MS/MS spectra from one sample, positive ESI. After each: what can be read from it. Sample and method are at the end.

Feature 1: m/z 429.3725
57.0709 | 296 "C4H9+"
69.0708 | 242 "C5H9+"
71.0865 | 238 "C5H11+"
81.0707 | 257 "C6H9+"
83.0863 | 120 "C6H11+"
85.1018 | 111 "C6H13+"
95.0861 | 402 "C7H11+"
107.0861 | 105 "C8H11+"
109.1016 | 295 "C8H13+"
121.1011 | 105 "C9H13+"
123.1170 | 117 "C9H15+"
149.0959 | 156
163.1116 | 186
165.0909 | 1000
175.1119 | 110 "C12H15O+"
177.0908 | 143
191.1065 | 165
205.1226 | 117
Annotation: Ion formula probably C29H49O2+. Estimated probability 0.60. Elutes at 5 s.
Structure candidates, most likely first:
0.20 Cc1c(C)c2c(c(C)c1O)C=CC(C)(CCCC(C)CCCC(C)CCCC(C)C)O2 as [M+H]+
0.06 Tocopherylquinone, CC1=C(C)C(=O)C(CCC(C)(O)CCCC(C)CCCC(C)CCCC(C)C)=C(C)C1=O as [M+H-H2O]+
0.04 Cc1c(C)c2c(c(C)c1O)CCC(C)(CCCC(C)CCCC(C)CCCC(C)(C)O)O2 as [M+H-H2O]+
0.70 none of these

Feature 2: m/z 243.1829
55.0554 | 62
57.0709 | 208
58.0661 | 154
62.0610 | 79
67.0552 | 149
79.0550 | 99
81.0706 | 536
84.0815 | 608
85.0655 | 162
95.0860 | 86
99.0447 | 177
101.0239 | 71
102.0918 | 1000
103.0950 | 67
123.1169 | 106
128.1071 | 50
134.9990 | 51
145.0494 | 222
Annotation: Low-mass fragments fit 102.0918 C5H12NO+, 95.0860 C7H11+, 84.0815 C5H10N+, 81.0706 C6H9+, 79.0550 C6H7+. Possible markers: 84.0815 (lysine or pipecolate immonium). Formula: undetermined. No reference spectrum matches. Elutes at 37 s.

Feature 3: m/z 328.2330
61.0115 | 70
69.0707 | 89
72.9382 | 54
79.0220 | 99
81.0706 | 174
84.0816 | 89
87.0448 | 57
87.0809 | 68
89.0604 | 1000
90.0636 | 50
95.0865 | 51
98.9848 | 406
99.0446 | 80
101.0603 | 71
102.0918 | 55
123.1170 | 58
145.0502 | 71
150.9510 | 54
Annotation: Low-mass fragments fit 102.0918 C5H12NO+, 101.0603 C5H9O2+, 99.0446 C5H7O2+, 95.0865 C7H11+, 89.0604 C4H9O2+, 87.0809 C5H11O+, 87.0448 C4H7O2+, 84.0816 C5H10N+, 81.0706 C6H9+, 69.0707 C5H9+. Possible markers: 89.0604 (polyethylene glycol unit). Formula: undetermined. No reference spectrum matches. Elutes at 55 s.

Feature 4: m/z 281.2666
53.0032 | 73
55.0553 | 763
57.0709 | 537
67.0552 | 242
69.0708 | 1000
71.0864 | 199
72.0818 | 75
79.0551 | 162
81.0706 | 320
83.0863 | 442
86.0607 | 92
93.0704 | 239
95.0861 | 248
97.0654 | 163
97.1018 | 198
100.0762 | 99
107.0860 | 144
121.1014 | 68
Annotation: Ion formula probably C18H34NO+. The selected precursor is its M+1 isotope peak. Estimated probability 0.89. Elutes at 8 s.

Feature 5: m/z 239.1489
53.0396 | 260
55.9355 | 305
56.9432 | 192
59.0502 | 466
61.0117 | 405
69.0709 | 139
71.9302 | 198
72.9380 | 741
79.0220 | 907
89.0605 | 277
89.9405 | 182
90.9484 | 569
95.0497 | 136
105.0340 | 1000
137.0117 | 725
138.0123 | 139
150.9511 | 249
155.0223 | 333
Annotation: Ion formula probably C10H23O6+. A better scan would help confirm this. Some main peaks are unassigned, so the spectrum may be mixed. Elutes at 55 s.

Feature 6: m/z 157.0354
61.0117 | 235 "C2H5S+ (C2H8O2S lost)"
62.0195 | 79
62.9909 | 40 "CH3OS+ (C3H10OS lost)"
63.9989 | 1000
65.0021 | 12
79.0221 | 670 "C2H7OS+ (C2H6OS lost)"
80.0255 | 16
106.0451 | 49
Annotation: Ion formula probably C4H13O2S2+. Estimated probability 0.68. Elutes at 54 s.

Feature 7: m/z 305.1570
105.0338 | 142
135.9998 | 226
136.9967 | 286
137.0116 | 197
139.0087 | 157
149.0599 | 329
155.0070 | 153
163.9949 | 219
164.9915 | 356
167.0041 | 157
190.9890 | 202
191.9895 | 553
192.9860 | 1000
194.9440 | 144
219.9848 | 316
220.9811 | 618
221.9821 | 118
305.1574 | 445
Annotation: Low-mass fragments fit 105.0338 C7H5O+. Formula: undetermined. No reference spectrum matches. Elutes at 40 s.

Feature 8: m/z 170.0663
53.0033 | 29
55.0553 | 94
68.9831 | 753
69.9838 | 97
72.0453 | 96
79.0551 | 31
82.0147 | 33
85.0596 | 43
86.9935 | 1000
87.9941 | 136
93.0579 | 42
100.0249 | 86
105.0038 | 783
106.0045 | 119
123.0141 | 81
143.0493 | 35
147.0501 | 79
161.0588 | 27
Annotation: Likely magnesium adduct ion: MgC6H12NO3+. Estimated probability 0.84. Elutes at 35 s.

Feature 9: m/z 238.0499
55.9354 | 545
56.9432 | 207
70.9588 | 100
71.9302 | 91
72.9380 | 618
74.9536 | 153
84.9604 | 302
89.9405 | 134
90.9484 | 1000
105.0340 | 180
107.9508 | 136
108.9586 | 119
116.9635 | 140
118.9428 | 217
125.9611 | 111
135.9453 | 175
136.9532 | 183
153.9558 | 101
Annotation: Reads as inorganic or metal-containing ion. Estimated probability 0.80. Elutes at 34 s.

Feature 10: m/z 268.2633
53.0032 | 103 "C3HO+"
55.0188 | 35
55.0553 | 971 "C4H7+"
57.0709 | 501 "C4H9+"
67.0552 | 292 "C5H7+"
69.0708 | 1000 "C5H9+"
71.0501 | 48 "C4H7O+"
71.0865 | 151 "C5H11+"
79.0551 | 125 "C6H7+"
81.0706 | 326 "C6H9+"
83.0863 | 324 "C6H11+"
91.0548 | 66 "C7H7+"
93.0704 | 128 "C7H9+"
95.0861 | 248 "C7H11+"
97.0653 | 48 "C6H9O+"
97.1018 | 151 "C7H13+"
107.0859 | 84 "C8H11+"
109.1013 | 59 "C8H13+"
Annotation: Ion formula probably C17H34NO+. This spectrum alone may not be enough to confirm it. Estimated probability 0.68. Elutes at 8 s.

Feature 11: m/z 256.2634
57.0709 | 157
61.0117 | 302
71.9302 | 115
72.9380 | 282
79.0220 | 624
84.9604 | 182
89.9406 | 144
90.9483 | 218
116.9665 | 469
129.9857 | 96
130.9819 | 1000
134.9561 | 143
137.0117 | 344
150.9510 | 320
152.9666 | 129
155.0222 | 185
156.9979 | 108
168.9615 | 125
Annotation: Ion formula probably C16H34NO+. This spectrum alone may not be enough to confirm it. Some main peaks are unassigned, so the spectrum may be mixed. Elutes at 53 s.

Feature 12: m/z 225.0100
61.0117 | 39
68.9831 | 23
79.0220 | 115 "C2H7OS+"
84.9604 | 21
86.9935 | 30
103.9781 | 31
119.0014 | 141 "C4H4KN2+"
120.0020 | 23
121.9884 | 90
137.0118 | 1000 "C4H6KN2O+ (C3H4OS lost)"
138.0125 | 145
139.9988 | 34
151.9988 | 29
155.0222 | 310 "C4H8KN2O2+ (C3H2S lost)"
156.0232 | 53
165.0067 | 20
179.0586 | 58
197.0690 | 34
Annotation: Ion formula probably C7H10KN2O2S+. Estimated probability 0.87. Elutes at 41 s.

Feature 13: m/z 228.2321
53.0033 | 428
53.0396 | 144 "C4H5+"
55.0188 | 108 "C3H3O+"
55.0553 | 747 "C4H7+"
57.0345 | 109 "C3H5O+"
57.0709 | 1000 "C4H9+"
67.0552 | 662 "C5H7+"
69.0708 | 454 "C5H9+"
72.0452 | 153 "C3H6NO+"
79.0551 | 365 "C6H7+"
81.0707 | 411 "C6H9+"
83.0862 | 108 "C6H11+"
88.0763 | 183 "C4H10NO+"
91.0549 | 228
93.0707 | 215 "C7H9+"
95.0861 | 234 "C7H11+"
105.0701 | 175
131.0855 | 112
Annotation: [M+H]+ of C14H29NO; a weak lead is Tetradecanamide, CCCCCCCCCCCCCC(N)=O or something close to it. Estimated probability 0.52. Elutes at 20 s.
Structure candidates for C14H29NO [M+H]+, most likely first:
0.23 Tetradecanamide, CCCCCCCCCCCCCC(N)=O
0.77 none of these

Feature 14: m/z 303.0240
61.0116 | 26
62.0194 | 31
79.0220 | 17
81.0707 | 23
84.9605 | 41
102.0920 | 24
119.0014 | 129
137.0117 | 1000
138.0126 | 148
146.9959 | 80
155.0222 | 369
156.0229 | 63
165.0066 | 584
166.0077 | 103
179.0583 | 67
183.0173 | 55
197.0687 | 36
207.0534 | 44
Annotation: Tentative formulas, best first: C11H9F2N2O4S+ (79% of fragment height). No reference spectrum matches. Elutes at 45 s.

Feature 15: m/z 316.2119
57.0709 | 74 "C4H9+"
61.0117 | 63
62.0610 | 69 "C2H8NO+"
67.0552 | 46 "C5H7+"
81.0707 | 269 "C6H9+"
84.0815 | 242 "C5H10N+"
85.0656 | 116 "C5H9O+"
99.0446 | 222 "C5H7O2+"
102.0919 | 1000 "C5H12NO+"
103.0951 | 50
115.0392 | 205 "C5H7O3+"
123.1170 | 143 "C9H15+"
128.1073 | 45 "C7H14NO+"
134.9563 | 68
150.9513 | 89
159.0651 | 225
178.9459 | 67
216.1232 | 82
Annotation: Tentatively COC(=O)CCC(=O)OCCN1C(C)(C)CC(O)CC1(C)C (C16H29NO5, [M+H]+). Estimated probability 0.51. Elutes at 48 s.
Structure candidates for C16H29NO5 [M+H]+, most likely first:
0.51 COC(=O)CCC(=O)OCCN1C(C)(C)CC(O)CC1(C)C
0.04 CC1(C)CC(O)CC(C)(C)N1CCOC(=O)CCCC(=O)O (in silico)
0.45 none of these

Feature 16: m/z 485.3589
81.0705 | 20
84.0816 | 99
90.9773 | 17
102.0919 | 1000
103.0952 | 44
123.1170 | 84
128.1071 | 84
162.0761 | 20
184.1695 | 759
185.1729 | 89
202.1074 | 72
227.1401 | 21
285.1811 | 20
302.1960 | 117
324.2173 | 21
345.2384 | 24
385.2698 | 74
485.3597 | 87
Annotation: Low-mass fragments fit 102.0919 C5H12NO+, 84.0816 C5H10N+. Formula: undetermined. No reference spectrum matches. Elutes at 38 s.

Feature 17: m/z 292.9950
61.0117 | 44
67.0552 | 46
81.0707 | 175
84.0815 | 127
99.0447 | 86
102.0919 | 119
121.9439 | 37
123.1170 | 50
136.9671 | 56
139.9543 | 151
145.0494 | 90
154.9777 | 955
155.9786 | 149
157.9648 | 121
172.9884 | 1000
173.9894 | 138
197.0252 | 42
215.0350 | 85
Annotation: Low-mass fragments fit 99.0447 C5H7O2+, 84.0815 C5H10N+, 81.0707 C6H9+. Formula: undetermined. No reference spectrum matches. Elutes at 47 s.

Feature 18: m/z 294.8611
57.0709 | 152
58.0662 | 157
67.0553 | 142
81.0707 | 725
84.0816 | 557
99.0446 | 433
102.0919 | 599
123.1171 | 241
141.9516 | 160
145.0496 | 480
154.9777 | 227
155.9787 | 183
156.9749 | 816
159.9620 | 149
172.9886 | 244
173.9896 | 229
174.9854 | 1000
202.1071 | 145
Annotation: Low-mass fragments fit 84.0816 C5H10N+, 81.0707 C6H9+. Possible markers: 84.0816 (lysine or pipecolate immonium). Formula: undetermined. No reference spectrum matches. Elutes at 49 s.

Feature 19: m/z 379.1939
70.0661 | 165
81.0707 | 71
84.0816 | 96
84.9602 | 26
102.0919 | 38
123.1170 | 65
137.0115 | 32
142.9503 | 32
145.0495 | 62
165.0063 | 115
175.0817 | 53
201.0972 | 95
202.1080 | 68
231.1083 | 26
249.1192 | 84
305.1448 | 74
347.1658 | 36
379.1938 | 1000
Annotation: Low-mass fragments fit 102.0919 C5H12NO+, 84.0816 C5H10N+, 81.0707 C6H9+. Possible markers: 84.0816 (lysine or pipecolate immonium). Formula: undetermined. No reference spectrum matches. Elutes at 46 s.

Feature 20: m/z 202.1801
55.0553 | 78 "C4H7+"
57.0709 | 246 "C4H9+"
58.0661 | 236 "C3H8N+"
59.0502 | 62 "C3H7O+"
62.0610 | 431 "C2H8NO+"
67.0552 | 114 "C5H7+"
68.9831 | 378
81.0707 | 158 "C6H9+"
84.0815 | 775 "C5H10N+"
85.0655 | 359 "C5H9O+"
86.9934 | 465
87.9940 | 60
100.0248 | 85
102.0918 | 1000 "C5H12NO+"
103.0952 | 64
105.0037 | 328
106.0042 | 49
133.0346 | 89
Annotation: Tentatively 4-Hydroxy-1-(2-hydroxyethyl)-2,2,6,6-tetramethylpiperidine, CC1(C)CC(O)CC(C)(C)N1CCO (C11H23NO2, [M+H]+). Estimated probability 0.58. Elutes at 37 s.
Structure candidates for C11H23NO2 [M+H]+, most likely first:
0.58 4-Hydroxy-1-(2-hydroxyethyl)-2,2,6,6-tetramethylpiperidine, CC1(C)CC(O)CC(C)(C)N1CCO
0.06 1-ethoxy-2,2,6,6-tetramethylpiperidin-4-ol, CCON1C(C)(C)CC(O)CC1(C)C
0.05 1-(1-hydroxyethyl)-2,2,6,6-tetramethylpiperidin-4-ol, CC(O)N1C(C)(C)CC(O)CC1(C)C
0.31 none of these

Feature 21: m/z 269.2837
53.0033 | 135
55.0553 | 937 "C4H7+"
56.0586 | 56
57.0709 | 612 "C4H9+"
67.0552 | 189 "C5H7+"
69.0708 | 1000 "C5H9+"
70.0741 | 62
71.0500 | 51 "C4H7O+"
71.0864 | 150 "C5H11+"
74.0609 | 52
79.0550 | 107
81.0707 | 184 "C6H9+"
83.0863 | 339 "C6H11+"
88.0764 | 107
93.0706 | 97
95.0861 | 109 "C7H11+"
97.1017 | 123 "C7H13+"
107.0857 | 63
Annotation: Tentatively the lipid FOH 18:1 (C18H36O, [M+H]+). Estimated probability 0.55. Elutes at 25 s.

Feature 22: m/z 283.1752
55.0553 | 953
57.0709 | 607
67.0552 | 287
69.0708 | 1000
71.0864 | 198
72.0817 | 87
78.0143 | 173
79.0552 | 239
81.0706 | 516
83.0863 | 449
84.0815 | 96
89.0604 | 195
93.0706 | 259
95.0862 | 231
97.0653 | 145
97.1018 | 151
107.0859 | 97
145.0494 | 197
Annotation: Low-mass fragments fit 97.1018 C7H13+, 95.0862 C7H11+, 93.0706 C7H9+, 89.0604 C4H9O2+, 84.0815 C5H10N+, 83.0863 C6H11+, 81.0706 C6H9+, 79.0552 C6H7+, 72.0817 C4H10N+, 71.0864 C5H11+, 69.0708 C5H9+. Possible markers: 89.0604 (polyethylene glycol unit). Formula: undetermined. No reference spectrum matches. Elutes at 54 s.

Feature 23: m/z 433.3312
53.0032 | 49 "C3HO+"
57.0709 | 724 "C4H9+"
69.0707 | 40 "C5H9+"
71.0864 | 1000 "C5H11+"
72.0897 | 53
73.0657 | 35
81.0707 | 43 "C6H9+"
83.0862 | 30
85.1019 | 656 "C6H13+"
86.1053 | 40
95.0862 | 44 "C7H11+"
107.0860 | 23
109.1016 | 29
149.0232 | 962 "C8H5O3+"
150.0266 | 74
167.0340 | 27
191.0699 | 45
209.0803 | 61
Annotation: C27H45O4+; most likely C27H44O4 as [M+H]+. No structure assigned. Estimated probability 0.90. Elutes at 6 s.
Structure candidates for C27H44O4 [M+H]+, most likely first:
0.14 CC(C)CCCCCCCOC(=O)c1ccccc1C(=O)OCCCCCCC(C)C
0.09 2-O-decyl 1-O-nonyl benzene-1,2-dicarboxylate, CCCCCCCCCCOC(=O)c1ccccc1C(=O)OCCCCCCCCC
0.77 none of these

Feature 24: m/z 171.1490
53.0033 | 129 "C3HO+"
53.0397 | 78 "C4H5+"
55.0189 | 40
55.0553 | 745 "C4H7+"
65.0395 | 147 "C5H5+"
66.0474 | 76
67.0552 | 369 "C5H7+"
69.0709 | 52 "C5H9+"
72.0453 | 1000 "C3H6NO+ (C6H13N lost)"
79.0551 | 77 "C6H7+ (C3H12N2O lost)"
81.0706 | 66 "C6H9+ (C3H10N2O lost)"
83.0862 | 46 "C6H11+ (C3H8N2O lost)"
90.0557 | 111
91.0549 | 77 "C7H7+ (C2H12N2O lost)"
92.0501 | 68 "C6H6N+ (C3H13NO lost)"
93.0580 | 580 "C6H7N+•"
94.0612 | 62
128.0621 | 39
Annotation: C9H19N2O+; most likely C9H18N2O as [M+H]+. No structure assigned. A better scan would help confirm this. Estimated probability 0.90. Elutes at 10 s.
Structure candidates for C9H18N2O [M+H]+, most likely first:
0.44 3-Cyclohexyl-1,1-dimethylurea, CN(C)C(=O)NC1CCCCC1
0.56 none of these

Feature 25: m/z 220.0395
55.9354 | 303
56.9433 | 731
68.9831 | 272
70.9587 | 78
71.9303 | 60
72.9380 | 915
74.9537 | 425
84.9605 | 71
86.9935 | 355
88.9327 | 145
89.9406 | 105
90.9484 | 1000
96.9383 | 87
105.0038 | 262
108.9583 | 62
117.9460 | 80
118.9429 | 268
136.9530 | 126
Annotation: Reads as inorganic or metal-containing ion. Estimated probability 0.80. Elutes at 34 s.

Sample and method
Source: Desmonostoc muscorum
Acquired on: Q Exactive Focus
Preparation in this study: SPE fractionation with n-hexane, ethyl acetate and methanol; analysed on a Q Exactive Focus.
Run details: method: Q Exactive Focus; strain: LEGE 12446; material: cyanobacterial biomass extract
Dataset: Desmonostoc muscorum LEGE 12446
Repository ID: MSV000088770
